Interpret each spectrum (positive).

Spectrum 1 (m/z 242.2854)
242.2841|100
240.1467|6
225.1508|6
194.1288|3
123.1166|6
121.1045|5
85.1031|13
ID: Composition C16H36N+; not identified further. A better scan would help confirm this. Retention time: 293 s.

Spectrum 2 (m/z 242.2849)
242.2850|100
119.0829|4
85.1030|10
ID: Tentative composition C16H36N+. A better scan would help confirm this. Retention time: 302 s.

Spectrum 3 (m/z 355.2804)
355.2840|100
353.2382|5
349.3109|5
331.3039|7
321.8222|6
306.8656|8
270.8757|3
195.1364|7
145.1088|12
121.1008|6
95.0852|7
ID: Tentative composition C19H40NaO4+. This ion alone may not settle the call. Retention time: 329 s.

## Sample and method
Mass spectrometer: maXis
Method: RP C18 LC-MS/MS positive, maXis qTOF
Run type: blank
Study: AMG 500 antibiotics 09222016
MassIVE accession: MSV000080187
